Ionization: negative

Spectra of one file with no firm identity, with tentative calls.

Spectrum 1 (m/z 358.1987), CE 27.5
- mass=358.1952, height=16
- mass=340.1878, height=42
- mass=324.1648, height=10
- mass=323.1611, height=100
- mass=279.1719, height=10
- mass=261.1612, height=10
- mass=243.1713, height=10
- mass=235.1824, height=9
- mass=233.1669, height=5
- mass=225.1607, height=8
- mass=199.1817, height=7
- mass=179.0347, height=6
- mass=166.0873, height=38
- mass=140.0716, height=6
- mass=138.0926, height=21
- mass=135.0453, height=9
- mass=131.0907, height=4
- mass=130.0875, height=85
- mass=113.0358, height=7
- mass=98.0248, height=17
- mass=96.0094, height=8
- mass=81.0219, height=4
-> [M-H]- of C16H29N3O6; a weak lead is Asp-Ile-Leu, CCC(C)C(NC(=O)C(N)CC(=O)O)C(=O)NC(CC(C)C)C(=O)O or something close to it. Class: Polypeptides.
Candidates for C16H29N3O6 [M-H]-, with the chance of each: Asp-Ile-Leu, CCC(C)C(NC(=O)C(N)CC(=O)O)C(=O)NC(CC(C)C)C(=O)O, p=8% | Asp-Ile-Ile, CCC(C)C(NC(=O)C(NC(=O)C(N)CC(=O)O)C(C)CC)C(=O)O, p=6% | Asp-Leu-Ile, CCC(C)C(NC(=O)C(CC(C)C)NC(=O)C(N)CC(=O)O)C(=O)O, p=6% | something else, p=80%
Peaks: 96.0094: C4H2NO2- | 98.0248: C4H4NO2- | 113.0358: C4H5N2O2- | 130.0875: C6H12NO2- | 135.0453: C8H7O2- | 138.0926: C8H12NO- | 140.0716: C7H10NO2- | 166.0873: C9H12NO2- | 179.0347: C9H7O4- | 199.1817: C11H23N2O- | 225.1607: C12H21N2O2- | 233.1669: C14H21N2O- | 235.1824: C14H23N2O- | 243.1713: C12H23N2O3- | 261.1612: C15H21N2O2- | 279.1719: C15H23N2O3- | 323.1611: C16H23N2O5- | 340.1878: C16H26N3O5- | 358.1952: precursor

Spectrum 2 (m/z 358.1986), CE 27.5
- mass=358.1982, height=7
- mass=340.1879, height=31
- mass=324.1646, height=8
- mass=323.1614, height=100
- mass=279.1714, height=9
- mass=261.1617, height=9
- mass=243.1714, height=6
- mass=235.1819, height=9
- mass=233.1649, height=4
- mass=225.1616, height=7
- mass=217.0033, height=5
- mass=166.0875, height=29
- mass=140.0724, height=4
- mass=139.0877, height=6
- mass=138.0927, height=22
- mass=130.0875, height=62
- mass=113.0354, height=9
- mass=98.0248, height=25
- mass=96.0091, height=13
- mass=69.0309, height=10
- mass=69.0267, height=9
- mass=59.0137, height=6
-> [M-H]- of C16H29N3O6; a weak lead is Asp-Ile-Leu, CCC(C)C(NC(=O)C(N)CC(=O)O)C(=O)NC(CC(C)C)C(=O)O or something close to it. Class: Polypeptides.
Candidates for C16H29N3O6 [M-H]-, with the chance of each: Asp-Ile-Leu, CCC(C)C(NC(=O)C(N)CC(=O)O)C(=O)NC(CC(C)C)C(=O)O, p=8% | Asp-Ile-Ile, CCC(C)C(NC(=O)C(NC(=O)C(N)CC(=O)O)C(C)CC)C(=O)O, p=6% | Asp-Leu-Ile, CCC(C)C(NC(=O)C(CC(C)C)NC(=O)C(N)CC(=O)O)C(=O)O, p=6% | something else, p=80%
Peaks: 59.0137: C2H3O2- | 96.0091: C4H2NO2- | 98.0248: C4H4NO2- | 113.0354: C4H5N2O2- | 130.0875: C6H12NO2- | 138.0927: C8H12NO- | 139.0877: C7H11N2O- | 166.0875: C9H12NO2- | 225.1616: C12H21N2O2- | 235.1819: C14H23N2O- | 243.1714: C12H23N2O3- | 261.1617: C15H21N2O2- | 279.1714: C15H23N2O3- | 323.1614: C16H23N2O5- | 340.1879: C16H26N3O5- | 358.1982: precursor

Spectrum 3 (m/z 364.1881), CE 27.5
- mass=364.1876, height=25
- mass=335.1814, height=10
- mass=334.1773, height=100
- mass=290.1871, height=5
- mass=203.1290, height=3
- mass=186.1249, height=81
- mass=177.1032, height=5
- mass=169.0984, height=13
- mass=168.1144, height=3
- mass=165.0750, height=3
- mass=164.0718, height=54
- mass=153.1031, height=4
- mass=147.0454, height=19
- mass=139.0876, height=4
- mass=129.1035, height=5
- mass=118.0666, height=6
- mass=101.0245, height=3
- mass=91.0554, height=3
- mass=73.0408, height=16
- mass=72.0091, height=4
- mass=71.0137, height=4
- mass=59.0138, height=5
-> [M-H]- of C18H27N3O5; a weak lead is Leu-Ser-Phe, CC(C)CC(N)C(=O)NC(CO)C(=O)NC(Cc1ccccc1)C(=O)O or something close to it. Class: Polypeptides.
Candidates for C18H27N3O5 [M-H]-, with the chance of each: Leu-Ser-Phe, CC(C)CC(N)C(=O)NC(CO)C(=O)NC(Cc1ccccc1)C(=O)O, p=19% | Ile-Ser-Phe, CCC(C)C(N)C(=O)NC(CO)C(=O)NC(Cc1ccccc1)C(=O)O, p=10% | something else, p=71%
Peaks: 59.0138: C2H3O2- | 71.0137: C3H3O2- | 73.0408: C2H5N2O- | 118.0666: C8H8N- | 129.1035: C6H13N2O- | 147.0454: C9H7O2- | 164.0718: C9H10NO2- | 169.0984: C8H13N2O2- | 177.1032: C10H13N2O- | 186.1249: C8H16N3O2- | 290.1871: C16H24N3O2- | 334.1773: C17H24N3O4- | 364.1876: precursor

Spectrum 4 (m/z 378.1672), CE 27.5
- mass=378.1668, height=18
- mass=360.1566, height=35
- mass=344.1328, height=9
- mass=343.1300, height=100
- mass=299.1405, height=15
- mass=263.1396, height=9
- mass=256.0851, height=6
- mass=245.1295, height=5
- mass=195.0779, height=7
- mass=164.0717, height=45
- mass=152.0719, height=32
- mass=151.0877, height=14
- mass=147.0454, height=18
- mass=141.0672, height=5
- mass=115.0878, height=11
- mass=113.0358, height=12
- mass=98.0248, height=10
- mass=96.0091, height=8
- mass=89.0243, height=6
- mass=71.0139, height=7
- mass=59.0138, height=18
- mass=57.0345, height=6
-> [M-H]- of C18H25N3O6; a weak lead is Asp-Val-Phe, CC(C)C(NC(=O)C(N)CC(=O)O)C(=O)NC(Cc1ccccc1)C(=O)O or something close to it. Class: Polypeptides.
Candidates for C18H25N3O6 [M-H]-, with the chance of each: Asp-Val-Phe, CC(C)C(NC(=O)C(N)CC(=O)O)C(=O)NC(Cc1ccccc1)C(=O)O, p=66% | something else, p=34%
Peaks: 57.0345: C3H5O- | 59.0138: C2H3O2- | 71.0139: C3H3O2- | 89.0243: C3H5O3- | 96.0091: C4H2NO2- | 98.0248: C4H4NO2- | 113.0358: C4H5N2O2- | 115.0878: C5H11N2O- | 141.0672: C6H9N2O2- | 147.0454: C9H7O2- | 151.0877: C8H11N2O- | 152.0719: C8H10NO2- | 164.0717: C9H10NO2- | 195.0779: C9H11N2O3- | 245.1295: C14H17N2O2- | 299.1405: C17H19N2O3- | 343.1300: C18H19N2O5- | 360.1566: C18H22N3O5- | 378.1668: precursor

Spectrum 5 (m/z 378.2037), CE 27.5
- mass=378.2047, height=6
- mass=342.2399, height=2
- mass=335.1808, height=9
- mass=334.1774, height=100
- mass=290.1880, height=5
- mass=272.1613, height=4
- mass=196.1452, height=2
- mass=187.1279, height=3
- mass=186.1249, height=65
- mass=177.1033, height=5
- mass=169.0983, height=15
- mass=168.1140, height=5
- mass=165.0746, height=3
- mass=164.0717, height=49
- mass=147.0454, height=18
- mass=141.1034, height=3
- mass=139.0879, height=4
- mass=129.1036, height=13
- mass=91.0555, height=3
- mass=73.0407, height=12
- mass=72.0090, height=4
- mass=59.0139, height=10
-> [M-H]- of C19H29N3O5; a weak lead is Thr-Leu-Phe, CC(C)CC(NC(=O)C(N)C(C)O)C(=O)NC(Cc1ccccc1)C(=O)O or something close to it.
Peaks: 59.0139: C2H3O2- | 72.0090: C2H2NO2- | 73.0407: C2H5N2O- | 129.1036: C6H13N2O- | 139.0879: C7H11N2O- | 147.0454: C9H7O2- | 164.0717: C9H10NO2- | 168.1140: C8H14N3O- | 169.0983: C8H13N2O2- | 177.1033: C10H13N2O- | 186.1249: C8H16N3O2- | 272.1613: C12H22N3O4- | 290.1880: C16H24N3O2- | 334.1774: C17H24N3O4- | 378.2047: precursor

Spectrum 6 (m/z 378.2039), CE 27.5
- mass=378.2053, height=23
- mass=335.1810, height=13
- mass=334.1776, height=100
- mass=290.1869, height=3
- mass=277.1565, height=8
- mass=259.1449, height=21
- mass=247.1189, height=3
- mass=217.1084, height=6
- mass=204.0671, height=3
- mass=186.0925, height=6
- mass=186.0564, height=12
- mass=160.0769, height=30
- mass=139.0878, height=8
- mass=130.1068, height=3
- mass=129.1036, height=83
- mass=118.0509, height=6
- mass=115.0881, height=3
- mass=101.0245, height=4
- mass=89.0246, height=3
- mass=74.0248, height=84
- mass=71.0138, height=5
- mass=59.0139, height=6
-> Likely formula C19H29N3O5 ([M-H]-, ion C19H28N3O5-).
Candidates for C19H29N3O5 [M-H]-, with the chance of each: Ile-Phe-Thr, CCC(C)C(N)C(=O)NC(Cc1ccccc1)C(=O)NC(C(=O)O)C(C)O, p=20% | Leu-Phe-Thr, CC(C)CC(N)C(=O)NC(Cc1ccccc1)C(=O)NC(C(=O)O)C(C)O, p=19% | Phe-Ile-Thr, CCC(C)C(NC(=O)C(N)Cc1ccccc1)C(=O)NC(C(=O)O)C(C)O, p=7% | Phe-Leu-Thr, CC(C)CC(NC(=O)C(N)Cc1ccccc1)C(=O)NC(C(=O)O)C(C)O, p=6% | something else, p=48%
Peaks: 59.0139: C2H3O2- | 71.0138: C3H3O2- | 74.0248: C2H4NO2- | 118.0509: C4H8NO3- | 129.1036: C6H13N2O- | 139.0878: C7H11N2O- | 160.0769: C10H10NO- | 186.0564: C11H8NO2- | 186.0925: C12H12NO- | 217.1084: C10H17O5- | 259.1449: C15H19N2O2- | 277.1565: C15H21N2O3- | 334.1776: C17H24N3O4- | 378.2053: precursor

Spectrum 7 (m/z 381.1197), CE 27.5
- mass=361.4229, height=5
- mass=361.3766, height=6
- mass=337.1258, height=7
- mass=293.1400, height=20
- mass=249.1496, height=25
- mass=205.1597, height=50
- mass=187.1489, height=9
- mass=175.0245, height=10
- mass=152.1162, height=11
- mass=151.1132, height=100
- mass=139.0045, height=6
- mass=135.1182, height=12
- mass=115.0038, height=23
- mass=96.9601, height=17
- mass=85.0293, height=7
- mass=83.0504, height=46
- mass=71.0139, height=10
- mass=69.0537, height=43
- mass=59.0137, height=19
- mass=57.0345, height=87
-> Tentative formulas, best first: C18H21O9-, score 0.80. If right, neutral C18H22O9, [M-H]-. Assuming C18H21O9-: fragment formulas: 293.1400 C16H21O5-, 249.1496 C15H21O3-, 187.1489 C14H19-, 175.0245 C6H7O6-, 151.1132 C10H15O-, 135.1182 C10H15-, 115.0038 C4H3O4-, 85.0293 C4H5O2-, 83.0504 C5H7O-, 71.0139 C3H3O2-, 59.0137 C2H3O2-, 57.0345 C3H5O-.

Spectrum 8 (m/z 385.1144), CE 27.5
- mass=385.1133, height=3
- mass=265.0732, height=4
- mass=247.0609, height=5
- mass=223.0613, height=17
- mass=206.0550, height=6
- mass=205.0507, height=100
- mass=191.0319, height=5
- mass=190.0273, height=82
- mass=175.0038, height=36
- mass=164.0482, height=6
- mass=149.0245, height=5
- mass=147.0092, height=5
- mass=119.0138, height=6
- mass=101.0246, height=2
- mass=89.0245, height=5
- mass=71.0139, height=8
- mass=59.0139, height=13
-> Likely formula C17H22O10 ([M-H]-, ion C17H21O10-). Class: Cinnamic acids and derivatives.
Candidates for C17H22O10 [M-H]-, with the chance of each: Sinapoylhexoside, COc1cc(C=CC(=O)OC2OC(CO)C(O)C(O)C2O)cc(OC)c1O, p=8% | COc1cc(C=CC(=O)OC2C(CO)OC(O)C(O)C2O)cc(OC)c1O, p=3% | COc1cc(C=CC(=O)OC2C(O)OC(CO)C(O)C2O)cc(OC)c1O (in silico), p=3% | something else, p=86%
Peaks: 59.0139: C2H3O2- | 71.0139: C3H3O2- | 89.0245: C3H5O3- | 149.0245: C8H5O3- | 190.0273: C10H6O4-• | 205.0507: C11H9O4- | 223.0613: C11H11O5- | 247.0609: C13H11O5- | 265.0732: C13H13O6- | 385.1133: precursor

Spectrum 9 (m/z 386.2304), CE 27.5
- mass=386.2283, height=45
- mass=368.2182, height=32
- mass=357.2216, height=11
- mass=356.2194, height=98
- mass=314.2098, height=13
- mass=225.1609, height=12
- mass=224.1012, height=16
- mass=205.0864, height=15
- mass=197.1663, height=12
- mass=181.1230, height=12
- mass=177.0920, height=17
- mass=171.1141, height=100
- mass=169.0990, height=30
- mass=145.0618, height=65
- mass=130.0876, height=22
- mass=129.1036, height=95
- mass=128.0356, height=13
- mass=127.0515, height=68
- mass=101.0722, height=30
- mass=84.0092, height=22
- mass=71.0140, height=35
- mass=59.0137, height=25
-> Ion formula probably C18H32N3O6-.
Peaks: 59.0137: C2H3O2- | 71.0140: C3H3O2- | 84.0092: C3H2NO2- | 101.0722: C4H9N2O- | 127.0515: C5H7N2O2- | 128.0356: C5H6NO3- | 129.1036: C6H13N2O- | 130.0876: C6H12NO2- | 145.0618: C5H9N2O3- | 169.0990: C8H13N2O2- | 171.1141: C8H15N2O2- | 177.0920: C11H13O2- | 181.1230: C11H17O2- | 197.1663: C11H21N2O- | 205.0864: C10H11N3O2-• | 225.1609: C12H21N2O2- | 314.2098: C15H28N3O4- | 356.2194: C17H30N3O5- | 386.2283: precursor

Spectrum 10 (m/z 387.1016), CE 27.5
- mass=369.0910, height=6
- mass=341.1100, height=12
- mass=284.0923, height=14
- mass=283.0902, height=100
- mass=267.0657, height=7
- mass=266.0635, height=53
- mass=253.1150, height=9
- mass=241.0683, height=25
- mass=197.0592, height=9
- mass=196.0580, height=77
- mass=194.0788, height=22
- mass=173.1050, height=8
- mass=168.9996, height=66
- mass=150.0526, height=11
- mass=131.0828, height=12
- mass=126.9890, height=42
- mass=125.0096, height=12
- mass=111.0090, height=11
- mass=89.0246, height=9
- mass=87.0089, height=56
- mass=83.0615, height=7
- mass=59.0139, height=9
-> Fragments with one fitting formula: 173.1050 C6H13N4O2-, 131.0828 C5H11N2O2-, 111.0090 C5H3O3-, 89.0246 C3H5O3-, 87.0089 C3H3O3-, 83.0615 C4H7N2-, 59.0139 C2H3O2-.

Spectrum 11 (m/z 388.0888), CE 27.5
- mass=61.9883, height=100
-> Ion formula probably C15H18NO11-.

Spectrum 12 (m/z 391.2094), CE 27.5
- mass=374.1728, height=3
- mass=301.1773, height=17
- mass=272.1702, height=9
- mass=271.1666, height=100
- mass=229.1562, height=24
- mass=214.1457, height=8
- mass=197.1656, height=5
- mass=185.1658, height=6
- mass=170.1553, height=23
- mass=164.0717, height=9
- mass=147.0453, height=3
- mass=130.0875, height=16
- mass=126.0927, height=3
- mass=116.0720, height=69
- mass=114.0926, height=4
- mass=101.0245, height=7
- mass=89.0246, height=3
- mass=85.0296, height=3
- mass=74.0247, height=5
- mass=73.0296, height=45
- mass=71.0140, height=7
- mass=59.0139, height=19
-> Precursor loses C6H10O5 to 229.1562. Fragments with one fitting formula: 170.1553 C10H20NO-, 130.0875 C6H12NO2-, 116.0720 C5H10NO2-, 101.0245 C4H5O3-, 73.0296 C3H5O2-, 71.0140 C3H3O2-, 59.0139 C2H3O2-. Tentative formulas, best first: C17H31N2O8-, score 0.29.

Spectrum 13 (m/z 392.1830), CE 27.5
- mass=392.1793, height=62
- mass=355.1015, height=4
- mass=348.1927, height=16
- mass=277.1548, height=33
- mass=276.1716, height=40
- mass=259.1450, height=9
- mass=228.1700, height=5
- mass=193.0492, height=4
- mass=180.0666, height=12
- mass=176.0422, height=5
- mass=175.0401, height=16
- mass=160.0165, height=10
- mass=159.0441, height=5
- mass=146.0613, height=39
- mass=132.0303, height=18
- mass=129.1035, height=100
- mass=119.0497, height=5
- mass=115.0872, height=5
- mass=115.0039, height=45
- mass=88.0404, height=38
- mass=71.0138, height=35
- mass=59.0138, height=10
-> Precursor loses CO2 to 348.1927. Tentative formulas, best first: C19H26N3O6-, score 0.78. If right, neutral C19H27N3O6, [M-H]-. Assuming C19H26N3O6-: main product ions: 348.1927 C18H26N3O4-, 276.1716 C15H22N3O2-, 259.1450 C15H19N2O2-, 180.0666 C9H10NO3-, 175.0401 C10H7O3-, 146.0613 C9H8NO-, 132.0303 C4H6NO4-, 129.1035 C6H13N2O-, 119.0497 C8H7O-, 115.0872 C5H11N2O-, 115.0039 C4H3O4-, 88.0404 C3H6NO2-, 71.0138 C3H3O2-, 59.0138 C2H3O2-.

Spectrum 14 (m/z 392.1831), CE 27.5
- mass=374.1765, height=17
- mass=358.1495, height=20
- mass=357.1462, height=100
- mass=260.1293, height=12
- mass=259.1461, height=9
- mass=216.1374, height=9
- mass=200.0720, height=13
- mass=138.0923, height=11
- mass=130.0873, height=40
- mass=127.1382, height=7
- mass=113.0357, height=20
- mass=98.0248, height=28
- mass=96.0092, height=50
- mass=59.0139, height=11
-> [M-H]- of C19H27N3O6; a weak lead is Asp-Phe-Ile, CCC(C)C(NC(=O)C(Cc1ccccc1)NC(=O)C(N)CC(=O)O)C(=O)O or something close to it. Class: Polypeptides.
Candidates for C19H27N3O6 [M-H]-, with the chance of each: Asp-Phe-Leu, CC(C)CC(NC(=O)C(Cc1ccccc1)NC(=O)C(N)CC(=O)O)C(=O)O, p=30% | Asp-Phe-Ile, CCC(C)C(NC(=O)C(Cc1ccccc1)NC(=O)C(N)CC(=O)O)C(=O)O, p=18% | something else, p=52%
Peaks: 59.0139: C2H3O2- | 96.0092: C4H2NO2- | 98.0248: C4H4NO2- | 113.0357: C4H5N2O2- | 130.0873: C6H12NO2- | 138.0923: C8H12NO- | 200.0720: C12H10NO2- | 259.1461: C15H19N2O2- | 260.1293: C15H18NO3- | 357.1462: C19H21N2O5-

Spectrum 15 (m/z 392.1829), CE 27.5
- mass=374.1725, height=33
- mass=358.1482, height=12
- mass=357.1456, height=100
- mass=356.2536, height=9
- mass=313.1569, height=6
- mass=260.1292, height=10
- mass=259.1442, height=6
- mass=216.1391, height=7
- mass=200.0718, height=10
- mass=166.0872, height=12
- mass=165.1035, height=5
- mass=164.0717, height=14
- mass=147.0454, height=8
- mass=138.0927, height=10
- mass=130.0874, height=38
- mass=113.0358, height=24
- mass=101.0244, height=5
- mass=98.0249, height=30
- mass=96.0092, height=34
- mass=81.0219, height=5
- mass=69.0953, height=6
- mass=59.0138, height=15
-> [M-H]- of C19H27N3O6; a weak lead is Asp-Phe-Ile, CCC(C)C(NC(=O)C(Cc1ccccc1)NC(=O)C(N)CC(=O)O)C(=O)O or something close to it. Class: Polypeptides.
Candidates for C19H27N3O6 [M-H]-, with the chance of each: Asp-Phe-Leu, CC(C)CC(NC(=O)C(Cc1ccccc1)NC(=O)C(N)CC(=O)O)C(=O)O, p=30% | Asp-Phe-Ile, CCC(C)C(NC(=O)C(Cc1ccccc1)NC(=O)C(N)CC(=O)O)C(=O)O, p=18% | something else, p=52%
Peaks: 59.0138: C2H3O2- | 96.0092: C4H2NO2- | 98.0249: C4H4NO2- | 101.0244: C4H5O3- | 113.0358: C4H5N2O2- | 130.0874: C6H12NO2- | 138.0927: C8H12NO- | 147.0454: C9H7O2- | 164.0717: C9H10NO2- | 165.1035: C9H13N2O- | 166.0872: C9H12NO2- | 200.0718: C12H10NO2- | 216.1391: C14H18NO- | 260.1292: C15H18NO3- | 313.1569: C18H21N2O3- | 357.1456: C19H21N2O5- | 374.1725: C19H24N3O5-

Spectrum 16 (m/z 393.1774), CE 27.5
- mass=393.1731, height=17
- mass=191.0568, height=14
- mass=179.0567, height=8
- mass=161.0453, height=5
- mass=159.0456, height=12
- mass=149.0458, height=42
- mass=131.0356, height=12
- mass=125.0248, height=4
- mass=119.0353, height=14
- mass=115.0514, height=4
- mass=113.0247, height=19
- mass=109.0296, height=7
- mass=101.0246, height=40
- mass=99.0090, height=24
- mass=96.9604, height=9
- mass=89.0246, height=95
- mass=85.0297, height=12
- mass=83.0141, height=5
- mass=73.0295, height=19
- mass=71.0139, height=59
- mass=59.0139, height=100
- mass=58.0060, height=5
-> Likely formula C17H30O10 ([M-H]-, ion C17H29O10-). Class: Fatty Acyls.
Candidates for C17H30O10 [M-H]-, with the chance of each: CCC=CCCOC1OC(COC2OCC(O)(CO)C2O)C(O)C(O)C1O, p=23% | something else, p=77%
Peaks: 59.0139: C2H3O2- | 71.0139: C3H3O2- | 73.0295: C3H5O2- | 83.0141: C4H3O2- | 85.0297: C4H5O2- | 89.0246: C3H5O3- | 99.0090: C4H3O3- | 101.0246: C4H5O3- | 109.0296: C6H5O2- | 113.0247: C5H5O3- | 119.0353: C4H7O4- | 125.0248: C6H5O3- | 131.0356: C5H7O4- | 149.0458: C5H9O5- | 159.0456: C10H7O2- | 161.0453: C6H9O5- | 179.0567: C6H11O6- | 191.0568: C7H11O6- | 393.1731: precursor

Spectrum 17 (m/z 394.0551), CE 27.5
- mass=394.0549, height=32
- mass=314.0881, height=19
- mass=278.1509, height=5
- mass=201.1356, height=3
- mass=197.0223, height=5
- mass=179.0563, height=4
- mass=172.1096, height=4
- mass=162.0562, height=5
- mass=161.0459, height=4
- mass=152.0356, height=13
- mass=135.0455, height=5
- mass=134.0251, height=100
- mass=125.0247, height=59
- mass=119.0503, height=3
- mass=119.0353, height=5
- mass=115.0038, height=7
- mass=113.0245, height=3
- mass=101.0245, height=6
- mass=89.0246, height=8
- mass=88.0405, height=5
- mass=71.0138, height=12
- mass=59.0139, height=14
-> Precursor loses HPO3 to 314.0881. Tentative formulas, best first: C13H17NO11P-, score 0.66; C14H17ClNO10-, score 0.28. If right, neutral C13H18NO11P, [M-H]-. Assuming C13H17NO11P-: assigned ions: 314.0881 C13H16NO8-, 197.0223 C5H10O6P-, 179.0563 C6H11O6-, 162.0562 C9H8NO2-, 152.0356 C7H6NO3-, 135.0455 C8H7O2-, 134.0251 C7H4NO2-, 125.0247 C6H5O3-, 119.0353 C4H7O4-, 115.0038 C4H3O4-, 101.0245 C4H5O3-, 89.0246 C3H5O3-, 88.0405 C3H6NO2-, 71.0138 C3H3O2-, 59.0139 C2H3O2-.

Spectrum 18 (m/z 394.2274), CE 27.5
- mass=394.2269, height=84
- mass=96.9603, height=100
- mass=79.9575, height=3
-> Likely formula C18H37NO6S ([M-H]-, ion C18H36NO6S-). Class: Organic sulfuric acids and derivatives.
Candidates for C18H37NO6S [M-H]-, with the chance of each: CCCCCCCCCCCC=CCC(OS(=O)(=O)O)C(O)C(N)CO, p=16% | CC(C)CCCCCCCCC=CCC(OS(=O)(=O)O)C(O)C(N)CO, p=12% | something else, p=72%
Peaks: 96.9603: HO4S- | 394.2269: precursor

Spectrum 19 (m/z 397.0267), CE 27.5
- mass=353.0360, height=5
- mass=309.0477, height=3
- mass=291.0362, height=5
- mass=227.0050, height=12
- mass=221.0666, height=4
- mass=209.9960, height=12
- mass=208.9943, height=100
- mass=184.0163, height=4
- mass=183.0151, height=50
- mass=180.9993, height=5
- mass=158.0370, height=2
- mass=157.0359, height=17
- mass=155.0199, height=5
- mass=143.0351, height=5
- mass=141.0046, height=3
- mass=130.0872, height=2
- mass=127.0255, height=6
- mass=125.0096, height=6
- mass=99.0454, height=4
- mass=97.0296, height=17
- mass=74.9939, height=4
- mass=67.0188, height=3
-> Tentative formulas, best first: C12H13O15-, score 0.77. If right, neutral C12H14O15, [M-H]-. Assuming C12H13O15-: assigned ions: 353.0360 C11H13O13-, 291.0362 C10H11O10-, 227.0050 C5H7O10-, 208.9943 C5H5O9-, 183.0151 C4H7O8-, 180.9993 C4H5O8-, 155.0199 C3H7O7-, 143.0351 C6H7O4-, 127.0255 C2H7O6-, 125.0096 C2H5O6-, 99.0454 C5H7O2-, 97.0296 C5H5O2-.

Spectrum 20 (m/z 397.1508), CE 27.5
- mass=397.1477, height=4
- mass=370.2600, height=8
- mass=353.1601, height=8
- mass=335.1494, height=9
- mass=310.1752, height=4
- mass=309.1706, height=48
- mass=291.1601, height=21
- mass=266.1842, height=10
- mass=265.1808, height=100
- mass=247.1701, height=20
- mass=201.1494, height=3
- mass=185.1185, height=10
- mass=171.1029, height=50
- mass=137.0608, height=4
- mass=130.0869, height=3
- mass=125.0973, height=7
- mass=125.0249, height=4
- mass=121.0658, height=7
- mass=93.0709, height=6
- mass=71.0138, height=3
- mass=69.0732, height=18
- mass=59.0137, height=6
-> Ion formula probably C19H25O9-.
Peaks: 59.0137: C2H3O2- | 93.0709: C7H9- | 121.0658: C8H9O- | 125.0973: C8H13O- | 137.0608: C8H9O2- | 171.1029: C9H15O3- | 185.1185: C10H17O3- | 247.1701: C16H23O2- | 265.1808: C16H25O3- | 291.1601: C17H23O4- | 309.1706: C17H25O5- | 397.1477: precursor

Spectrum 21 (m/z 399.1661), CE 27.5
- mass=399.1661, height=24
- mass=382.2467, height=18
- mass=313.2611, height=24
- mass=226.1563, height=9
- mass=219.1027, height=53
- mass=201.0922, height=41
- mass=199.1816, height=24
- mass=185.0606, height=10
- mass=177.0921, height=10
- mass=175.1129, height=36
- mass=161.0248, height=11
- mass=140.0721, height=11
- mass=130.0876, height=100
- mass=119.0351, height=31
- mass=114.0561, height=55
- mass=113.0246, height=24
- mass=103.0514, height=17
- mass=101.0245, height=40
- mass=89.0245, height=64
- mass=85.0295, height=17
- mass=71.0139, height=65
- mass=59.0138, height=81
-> Likely formula C19H28O9 ([M-H]-, ion C19H27O9-).
Candidates for C19H28O9 [M-H]-, with the chance of each: Hexose +, CC1=CC(=O)CC(C)(C)C1(O)C=CC(=O)COC1OC(CO)C(O)C(O)C1O, p=4% | CC(=O)C=CC12OC1(C)C(=O)C(OC1OC(CO)C(O)C(O)C1O)CC2(C)C, p=4% | CC(=O)C=CC1(O)C(COC2OC(CO)C(O)C(O)C2O)=CC(=O)CC1(C)C (in silico), p=4% | something else, p=88%
Peaks: 59.0138: C2H3O2- | 71.0139: C3H3O2- | 85.0295: C4H5O2- | 89.0245: C3H5O3- | 101.0245: C4H5O3- | 113.0246: C5H5O3- | 119.0351: C4H7O4- | 161.0248: C9H5O3- | 175.1129: C12H15O- | 177.0921: C11H13O2- | 185.0606: C12H9O2- | 201.0922: C13H13O2- | 219.1027: C13H15O3- | 399.1661: precursor

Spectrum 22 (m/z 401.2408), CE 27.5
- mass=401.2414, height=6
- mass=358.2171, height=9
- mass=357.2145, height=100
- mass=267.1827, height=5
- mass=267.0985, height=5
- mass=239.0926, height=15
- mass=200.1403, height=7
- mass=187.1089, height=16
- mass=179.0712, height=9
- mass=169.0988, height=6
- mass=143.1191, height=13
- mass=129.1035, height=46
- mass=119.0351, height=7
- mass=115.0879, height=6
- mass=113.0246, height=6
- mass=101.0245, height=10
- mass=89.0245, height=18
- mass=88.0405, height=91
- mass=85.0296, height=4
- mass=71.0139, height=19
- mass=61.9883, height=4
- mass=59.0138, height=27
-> Likely formula C18H34N4O6 ([M-H]-, ion C18H33N4O6-).
Peaks: 59.0138: C2H3O2- | 71.0139: C3H3O2- | 85.0296: C4H5O2- | 88.0405: C3H6NO2- | 89.0245: C3H5O3- | 101.0245: C4H5O3- | 113.0246: C5H5O3- | 115.0879: C5H11N2O- | 119.0351: C4H7O4- | 129.1035: C6H13N2O- | 143.1191: C7H15N2O- | 169.0988: C8H13N2O2- | 179.0712: C10H11O3- | 187.1089: C8H15N2O3- | 200.1403: C9H18N3O2- | 239.0926: C12H15O5- | 357.2145: C16H29N4O5- | 401.2414: precursor
